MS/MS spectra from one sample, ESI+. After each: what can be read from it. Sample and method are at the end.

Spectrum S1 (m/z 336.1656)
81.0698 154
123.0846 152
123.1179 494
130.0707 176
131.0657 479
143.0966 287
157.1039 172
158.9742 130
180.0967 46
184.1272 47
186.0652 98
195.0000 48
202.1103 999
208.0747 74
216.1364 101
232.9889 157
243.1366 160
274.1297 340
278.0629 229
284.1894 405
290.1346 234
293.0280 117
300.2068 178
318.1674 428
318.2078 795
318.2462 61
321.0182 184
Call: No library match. No formula scored well. Small ions: 123.1179 C9H15+, 81.0698 C6H9+. tR 922 s.

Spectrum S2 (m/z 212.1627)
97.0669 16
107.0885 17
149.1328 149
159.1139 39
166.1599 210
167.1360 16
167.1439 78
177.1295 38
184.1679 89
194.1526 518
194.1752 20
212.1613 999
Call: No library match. Candidate ion formulas, none certain: C12H22NO2+ (58% of fragment height). If right, neutral C12H21NO2, [M+H]+. Assuming C12H22NO2+: fragments: 194.1526 C12H20NO+, 167.1439 C11H19O+, 166.1599 C11H20N+, 149.1328 C11H17+. Mass differences fit H2O to 194.1526, CO to 184.1679. tR 925 s.

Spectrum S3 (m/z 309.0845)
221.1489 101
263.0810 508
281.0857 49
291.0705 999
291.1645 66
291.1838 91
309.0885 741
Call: Best ion formula, uncertain: C17H13N2O4+. This scan alone may not settle the call. tR 925 s.

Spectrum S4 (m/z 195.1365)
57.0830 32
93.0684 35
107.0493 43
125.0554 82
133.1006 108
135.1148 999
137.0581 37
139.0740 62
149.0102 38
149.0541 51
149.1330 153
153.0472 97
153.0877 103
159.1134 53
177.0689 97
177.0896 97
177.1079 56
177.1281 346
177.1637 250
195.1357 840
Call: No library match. No formula scored well. Mass differences fit C2H4O2 to 135.1148. Small ions: 149.1330 C11H17+. tR 926 s.

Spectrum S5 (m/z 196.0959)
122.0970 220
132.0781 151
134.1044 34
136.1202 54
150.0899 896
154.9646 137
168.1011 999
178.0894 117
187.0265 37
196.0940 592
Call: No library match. No formula scored well. Mass differences fit CO to 168.1011, CH2O2 to 150.0899, C2H2O3 to 122.0970. Small ions: 122.0970 C8H12N+. tR 926 s.

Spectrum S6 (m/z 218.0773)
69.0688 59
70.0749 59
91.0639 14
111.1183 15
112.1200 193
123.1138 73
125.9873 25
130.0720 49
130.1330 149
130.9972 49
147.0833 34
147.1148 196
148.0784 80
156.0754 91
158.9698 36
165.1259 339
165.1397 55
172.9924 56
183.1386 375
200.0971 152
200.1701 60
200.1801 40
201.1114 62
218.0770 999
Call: Composition C10H13NNaO3+; not identified further. This ion alone may not settle the call. tR 926 s.

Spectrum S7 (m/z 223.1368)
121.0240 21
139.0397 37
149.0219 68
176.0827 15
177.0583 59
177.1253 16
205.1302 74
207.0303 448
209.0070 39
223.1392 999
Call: Likely siloxane background ion. tR 926 s.

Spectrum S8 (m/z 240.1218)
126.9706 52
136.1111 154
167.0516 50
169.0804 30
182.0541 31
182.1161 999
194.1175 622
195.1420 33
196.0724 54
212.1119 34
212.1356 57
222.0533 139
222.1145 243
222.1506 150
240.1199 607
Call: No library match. Candidate ion formulas, none certain: C12H18NO4+ (41% of fragment height). If right, neutral C12H17NO4, [M+H]+. Assuming C12H18NO4+: main product ions: 194.1175 C11H16NO2+, 182.1161 C10H16NO2+, 136.1111 C9H14N+. Mass differences fit CH2O2 to 194.1175. tR 926 s.

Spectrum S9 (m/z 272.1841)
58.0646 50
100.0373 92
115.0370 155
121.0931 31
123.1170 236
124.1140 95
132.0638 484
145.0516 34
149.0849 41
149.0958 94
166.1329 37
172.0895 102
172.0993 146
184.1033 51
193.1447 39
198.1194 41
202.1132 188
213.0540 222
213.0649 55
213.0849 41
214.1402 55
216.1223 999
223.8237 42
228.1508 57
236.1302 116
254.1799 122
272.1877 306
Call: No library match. No formula scored well. Mass differences fit C4H8 to 216.1223. Small ions: 123.1170 C9H15+, 58.0646 C3H8N+. tR 926 s.

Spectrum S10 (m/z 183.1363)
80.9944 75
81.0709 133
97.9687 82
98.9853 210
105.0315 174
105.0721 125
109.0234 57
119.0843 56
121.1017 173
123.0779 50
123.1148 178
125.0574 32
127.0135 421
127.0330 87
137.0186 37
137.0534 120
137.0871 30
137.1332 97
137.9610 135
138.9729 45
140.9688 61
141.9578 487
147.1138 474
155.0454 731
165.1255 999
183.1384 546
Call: C11H19O2+; most likely C11H18O2 as [M+H]+. No structure assigned. tR 928 s.

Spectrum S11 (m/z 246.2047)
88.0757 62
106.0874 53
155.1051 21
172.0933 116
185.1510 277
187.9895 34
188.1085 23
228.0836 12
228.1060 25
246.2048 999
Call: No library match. No formula scored well. Small ions: 88.0757 C4H10NO+. tR 928 s.

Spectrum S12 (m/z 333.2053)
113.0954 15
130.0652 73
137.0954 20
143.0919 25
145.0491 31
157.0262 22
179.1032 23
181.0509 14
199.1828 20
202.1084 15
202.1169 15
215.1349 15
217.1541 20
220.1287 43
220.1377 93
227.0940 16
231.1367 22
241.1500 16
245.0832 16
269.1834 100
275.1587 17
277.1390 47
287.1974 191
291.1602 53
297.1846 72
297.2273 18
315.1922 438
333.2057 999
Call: C20H29O4+; most likely C20H28O4 as [M+H]+. No structure assigned. tR 928 s.

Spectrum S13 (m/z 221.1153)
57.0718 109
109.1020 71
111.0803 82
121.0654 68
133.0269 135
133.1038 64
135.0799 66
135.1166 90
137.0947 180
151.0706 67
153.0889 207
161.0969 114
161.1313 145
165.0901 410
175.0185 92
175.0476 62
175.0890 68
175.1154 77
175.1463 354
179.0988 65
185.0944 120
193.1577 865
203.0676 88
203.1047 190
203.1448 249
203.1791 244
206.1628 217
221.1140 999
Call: Best ion formula, uncertain: C11H18NaO3+. This ion alone may not settle the call. tR 929 s.

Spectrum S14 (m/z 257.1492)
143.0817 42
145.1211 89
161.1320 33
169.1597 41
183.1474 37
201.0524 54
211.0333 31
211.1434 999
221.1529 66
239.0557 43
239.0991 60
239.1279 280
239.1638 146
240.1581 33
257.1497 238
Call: C12H21N2O4+; most likely C12H20N2O4 as [M+H]+. No structure assigned. Class: Carboxylic acids and derivatives. tR 929 s.
Candidates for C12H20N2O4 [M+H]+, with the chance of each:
2-amino-3-(4-hexyl-3-oxo-1,2-oxazol-5-yl)propanoic acid, CCCCCCc1c(CC(N)C(=O)O)o[nH]c1=O 37%
other 63%
Peaks:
143.0817 C6H11N2O2+
145.1211 C8H17O2+
169.1597 C11H21O+
211.1434 C11H19N2O2+
257.1497 C12H21N2O4+ precursor

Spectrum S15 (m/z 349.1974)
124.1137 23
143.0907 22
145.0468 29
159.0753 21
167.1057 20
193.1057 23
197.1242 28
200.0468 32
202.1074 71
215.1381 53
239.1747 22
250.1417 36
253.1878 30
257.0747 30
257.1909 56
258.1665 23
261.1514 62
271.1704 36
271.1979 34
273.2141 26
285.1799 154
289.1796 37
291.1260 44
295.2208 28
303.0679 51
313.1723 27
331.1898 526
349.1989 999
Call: Best ion formula, uncertain: C20H29O5+. This scan alone may not settle the call. tR 932 s.
Peaks:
193.1057 C8H17O5+
257.1909 C18H25O+
271.1704 C18H23O2+
289.1796 C18H25O3+
331.1898 C20H27O4+
349.1989 C20H29O5+ precursor

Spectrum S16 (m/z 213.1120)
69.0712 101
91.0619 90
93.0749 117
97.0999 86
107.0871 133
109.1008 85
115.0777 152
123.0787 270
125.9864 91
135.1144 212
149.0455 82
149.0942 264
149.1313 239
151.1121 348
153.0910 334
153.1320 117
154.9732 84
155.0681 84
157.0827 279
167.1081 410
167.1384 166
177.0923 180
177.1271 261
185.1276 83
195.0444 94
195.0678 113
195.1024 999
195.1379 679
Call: Composition C11H17O4+; not identified further. tR 933 s.

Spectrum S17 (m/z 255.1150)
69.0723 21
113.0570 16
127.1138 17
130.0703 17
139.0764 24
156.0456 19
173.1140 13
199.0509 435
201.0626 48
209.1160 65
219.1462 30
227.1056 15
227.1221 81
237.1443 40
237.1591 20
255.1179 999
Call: Composition C12H19N2O2S+; not identified further. This scan alone may not settle the call. tR 934 s.

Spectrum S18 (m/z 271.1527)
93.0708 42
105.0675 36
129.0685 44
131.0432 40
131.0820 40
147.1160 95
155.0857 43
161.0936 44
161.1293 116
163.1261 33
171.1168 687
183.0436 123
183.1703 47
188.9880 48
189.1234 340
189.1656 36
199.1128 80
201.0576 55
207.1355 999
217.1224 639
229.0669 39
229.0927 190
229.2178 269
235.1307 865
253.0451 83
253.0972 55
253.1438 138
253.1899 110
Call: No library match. No formula scored well. Mass differences fit H2O to 253.1438, 2 H2O to 235.1307, 3 H2O to 217.1224. Small ions: 171.1168 C13H15+. tR 934 s.

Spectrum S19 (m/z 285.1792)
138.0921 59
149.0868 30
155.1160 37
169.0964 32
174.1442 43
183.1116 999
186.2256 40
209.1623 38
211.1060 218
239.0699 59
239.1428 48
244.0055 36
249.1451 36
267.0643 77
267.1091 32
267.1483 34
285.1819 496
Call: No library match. Candidate ion formulas, none certain: C14H25N2O4+ (41% of fragment height). If right, neutral C14H24N2O4, [M+H]+. Assuming C14H25N2O4+: assigned ions: 211.1060 C10H15N2O3+, 183.1116 C9H15N2O2+, 138.0921 C8H12NO+. tR 934 s.

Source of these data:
Mass spectrometer: TripleTOF 5600
Preparation in this study: Cell-free supernatant lyophilized, extracted with cold acetone, resuspended in water:acetonitrile 95:5. Phenyl-Hexyl nanoLC, TripleTOF 5600+ ESI positive, data-dependent acquisition.
Study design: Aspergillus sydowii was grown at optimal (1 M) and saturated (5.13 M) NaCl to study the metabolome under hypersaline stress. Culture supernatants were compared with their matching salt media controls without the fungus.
Method: TripleTOF 5600+ positive, Phenyl-Hexyl nanoLC
Run type: pooled QC
Study: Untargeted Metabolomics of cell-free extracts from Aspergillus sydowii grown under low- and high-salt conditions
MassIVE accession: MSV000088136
